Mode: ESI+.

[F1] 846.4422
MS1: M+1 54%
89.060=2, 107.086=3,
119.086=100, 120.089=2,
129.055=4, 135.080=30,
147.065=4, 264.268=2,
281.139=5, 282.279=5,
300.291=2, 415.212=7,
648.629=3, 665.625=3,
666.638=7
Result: Fragments with one fitting formula: 135.080 C9H11O+, 119.086 C9H11+. Retention time: 5.2 min. Energy setting: 30.

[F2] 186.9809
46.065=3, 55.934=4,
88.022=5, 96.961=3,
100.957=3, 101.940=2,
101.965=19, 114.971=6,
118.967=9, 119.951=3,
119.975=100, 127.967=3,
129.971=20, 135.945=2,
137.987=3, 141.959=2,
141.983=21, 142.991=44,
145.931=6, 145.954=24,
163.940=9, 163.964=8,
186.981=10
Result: Likely inorganic or metal-containing ion. Retention time: 5.1 min. Energy setting: 30.

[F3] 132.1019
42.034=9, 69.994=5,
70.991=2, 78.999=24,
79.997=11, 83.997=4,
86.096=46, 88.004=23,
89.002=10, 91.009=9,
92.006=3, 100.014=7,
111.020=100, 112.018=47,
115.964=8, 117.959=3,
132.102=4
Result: Ion formula C6H14NO2+; adduct and structure open. Some main peaks are unassigned, so the spectrum may be mixed. The spectrum may be mixed. Retention time: 5.2 min. Energy setting: 30.

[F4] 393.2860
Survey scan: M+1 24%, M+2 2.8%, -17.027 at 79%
376.259=100 C21H34N3O3+, 377.262=3
Result: Best ion formula, uncertain: C21H37N4O3+. Retention time: 5.2 min. Energy setting: 30.
Chance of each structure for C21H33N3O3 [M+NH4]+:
  CC(C)(C)C(=O)Nc1cc(NC(=O)C(C)(C)C)cc(NC(=O)C(C)(C)C)c1 (0.46)
  other (0.54)

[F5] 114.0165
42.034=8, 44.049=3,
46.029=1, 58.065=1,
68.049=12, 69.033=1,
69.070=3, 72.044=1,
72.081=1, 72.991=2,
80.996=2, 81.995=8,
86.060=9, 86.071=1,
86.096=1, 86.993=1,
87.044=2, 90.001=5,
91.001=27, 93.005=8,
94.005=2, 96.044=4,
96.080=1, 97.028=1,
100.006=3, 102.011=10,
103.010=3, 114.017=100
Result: Fragments with one fitting formula: 42.034 C2H4N+. The spectrum may be mixed. Retention time: 5.1 min. Energy setting: 30.

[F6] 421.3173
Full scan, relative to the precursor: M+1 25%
376.259=100 C21H34N3O3+, 377.262=3
Result: Best ion formula, uncertain: C23H41N4O3+. Retention time: 5.2 min. Energy setting: 30.

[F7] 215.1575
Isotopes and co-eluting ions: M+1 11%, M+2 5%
74.096=100 C4H12N+ (piece *N(CC)CC), 83.086=7 C6H11+ (piece *C1CCCCC1),
88.021=3, 116.053=28 C5H10NS+ (piece *C(=S)N(CC)CC),
142.069=3, 215.158=16 C11H23N2S+ (precursor)
Result: [M+H]+ of C11H22N2S, probably 3-cyclohexyl-1,1-diethylthiourea, CCN(CC)C(=S)NC1CCCCC1. Retention time: 5.2 min. Energy setting: 30.
Chance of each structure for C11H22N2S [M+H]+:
  3-cyclohexyl-1,1-diethylthiourea, CCN(CC)C(=S)NC1CCCCC1 (0.77)
  other (0.23)

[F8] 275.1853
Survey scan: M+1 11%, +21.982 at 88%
55.018=18 C3H3O+, 57.070=6 C4H9+,
59.049=18 C3H7O+, 63.994=5,
69.070=48 C5H9+, 87.080=9 C5H11O+,
95.086=8 C7H11+, 105.070=8 C8H9+,
107.975=5, 113.060=23 C6H9O2+,
119.086=8 C9H11+, 133.101=11 C10H13+,
133.930=14, 141.091=100 C8H13O2+,
145.101=7 C11H13+, 147.117=12 C11H15+,
159.117=7 C12H15+, 198.181=5,
226.938=6, 233.855=10,
251.866=9, 257.191=10
Result: Likely formula C14H26O5 ([M+H]+, ion C14H27O5+). Retention time: 5.0 min. Energy setting: 30.

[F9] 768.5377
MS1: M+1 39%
81.070=3, 87.044=5 C4H7O2+,
89.060=20, 132.028=2,
133.086=10, 155.070=3,
184.074=7, 311.294=4 C20H39O2+,
323.257=4, 376.259=100 C21H34N3O3+,
377.265=5
Result: [2M+NH4]+ of C21H33N3O3, probably CC(C)(C)C(=O)Nc1cc(NC(=O)C(C)(C)C)cc(NC(=O)C(C)(C)C)c1. This ion alone may not settle the call. Retention time: 5.2 min. Energy setting: 30.

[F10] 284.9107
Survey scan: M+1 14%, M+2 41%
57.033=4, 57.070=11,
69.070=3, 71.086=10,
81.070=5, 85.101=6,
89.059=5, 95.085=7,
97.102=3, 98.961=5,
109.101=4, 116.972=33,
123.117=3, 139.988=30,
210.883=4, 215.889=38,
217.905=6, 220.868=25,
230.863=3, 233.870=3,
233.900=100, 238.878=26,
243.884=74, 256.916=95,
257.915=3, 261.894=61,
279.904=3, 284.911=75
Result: Likely inorganic or metal-containing ion. Retention time: 5.1 min. Energy setting: 30.

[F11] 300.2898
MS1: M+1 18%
57.070=3, 86.060=2,
100.075=4, 282.279=100 C18H36NO+,
283.283=4, 300.289=42 C18H38NO2+ (precursor)
Result: A weak lead: SPB 18:1;O2, C18H37NO2, [M+H]+. Retention time: 5.0 min. Energy setting: 30.

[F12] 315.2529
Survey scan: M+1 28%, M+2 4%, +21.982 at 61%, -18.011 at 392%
67.054=61 C5H7+, 69.070=29 C5H9+,
71.086=47 C5H11+, 81.070=67 C6H9+,
83.085=18 C6H11+, 85.101=72 C6H13+,
88.076=23, 93.070=16 C7H9+,
95.086=100 C7H11+, 99.080=83 C6H11O+,
106.086=28, 109.101=35 C8H13+,
113.096=68 C7H13O+, 123.117=42 C9H15+,
133.101=39 C10H13+, 137.131=23,
142.935=16, 147.117=57 C11H15+,
149.133=26 C11H17+, 163.149=18 C12H19+,
167.143=18 C11H19O+, 169.121=26 C10H17O2+,
187.133=18 C10H19O3+, 226.926=16,
279.232=87 C18H31O2+, 297.298=44
Result: Likely formula C18H34O4 ([M+H]+, ion C18H35O4+). Class: Fatty Acyls. Retention time: 5.2 min. Energy setting: 30.

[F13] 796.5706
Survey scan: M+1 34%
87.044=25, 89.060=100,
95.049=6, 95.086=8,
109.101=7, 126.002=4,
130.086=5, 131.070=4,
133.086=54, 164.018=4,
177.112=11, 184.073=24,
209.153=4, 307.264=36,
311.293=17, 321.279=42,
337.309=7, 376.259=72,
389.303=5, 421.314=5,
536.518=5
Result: Fragments with one fitting formula: 133.086 C6H13O3+, 130.086 C6H12NO2+, 109.101 C8H13+, 95.049 C6H7O+, 89.060 C4H9O2+, 87.044 C4H7O2+. Often a marker: 133.086 (polyethylene glycol unit), 89.060 (polyethylene glycol unit); isomers are possible. Retention time: 5.2 min. Energy setting: 30.

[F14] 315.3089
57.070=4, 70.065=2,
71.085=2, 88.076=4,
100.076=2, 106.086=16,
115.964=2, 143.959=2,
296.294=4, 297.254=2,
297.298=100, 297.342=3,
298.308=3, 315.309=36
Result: Ion formula C19H40NO2+; adduct and structure open. What was isolated is the M+1 isotope of that ion. Retention time: 5.2 min. Energy setting: 30.

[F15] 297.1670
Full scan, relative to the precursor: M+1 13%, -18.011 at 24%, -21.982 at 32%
57.070=1 C4H9+, 67.054=1 C5H7+,
69.070=1 C5H9+, 71.085=1 C5H11+,
81.070=2 C6H9+, 85.101=1 C6H13+,
86.060=2, 95.086=3 C7H11+,
99.081=1 C6H11O+, 107.085=1 C8H11+,
109.101=2 C8H13+, 113.096=1 C7H13O+,
123.118=1 C9H15+, 133.065=3 C9H9O+,
135.117=1 C10H15+, 225.146=7 C11H22NaO3+,
261.225=1, 265.193=1,
279.231=3, 297.167=100 C14H26NaO5+ (precursor)
Result: Best ion formula, uncertain: C14H26NaO5+. Retention time: 5.1 min. Energy setting: 30.

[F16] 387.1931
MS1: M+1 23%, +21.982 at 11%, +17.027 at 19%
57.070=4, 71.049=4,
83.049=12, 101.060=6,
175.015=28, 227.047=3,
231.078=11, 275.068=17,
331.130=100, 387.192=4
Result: Best ion formula, uncertain: C21H27N2O5+. Retention time: 5.2 min. Energy setting: 30.

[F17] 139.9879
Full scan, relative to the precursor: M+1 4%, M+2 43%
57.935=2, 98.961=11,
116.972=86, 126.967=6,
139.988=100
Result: Likely inorganic or metal-containing ion. Retention time: 5.0 min. Energy setting: 30.

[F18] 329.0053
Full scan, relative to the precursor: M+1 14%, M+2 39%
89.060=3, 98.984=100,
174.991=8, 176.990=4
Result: Ion formula C9H19Cl3O4P+; adduct and structure open. What was isolated is the M+2 isotope of that ion. Retention time: 5.1 min. Energy setting: 30.

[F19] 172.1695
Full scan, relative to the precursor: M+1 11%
43.054=1 C3H7+, 57.070=2 C4H9+ (piece *CCCC),
69.070=1 C5H9+, 71.086=1 C5H11+ (piece *CCCCC),
74.060=3 C3H8NO+, 85.101=1 C6H13+ (piece *CCCCCC),
88.076=10 C4H10NO+ (piece *CCCC(N)=O), 100.076=1 C5H10NO+ (piece *CCCCC(N)=O),
102.091=6 C5H12NO+ (piece *CCCCC(N)=O), 116.107=1 C6H14NO+ (piece *CCCCCC(N)=O),
172.170=100 C10H22NO+ (precursor)
Result: [M+H]+ of C10H21NO, probably Decanamide, CCCCCCCCCC(N)=O. Class: Fatty Acyls. Retention time: 5.0 min. Energy setting: 30.
Chance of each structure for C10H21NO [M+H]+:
  Decanamide, CCCCCCCCCC(N)=O (0.74)
  other (0.26)

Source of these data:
Sample origin: Lacticaseibacillus casei
Acquired on: Thermo Orbitrap Exploris 120
Dose: 1.5 mM
Material: bacterial cells
Method: positive ion mode, reversed phase
Genotype: evolved strain
Treatment: hydrogen peroxide oxidative stress
Medium: MRS
Time: 2 hours
Title: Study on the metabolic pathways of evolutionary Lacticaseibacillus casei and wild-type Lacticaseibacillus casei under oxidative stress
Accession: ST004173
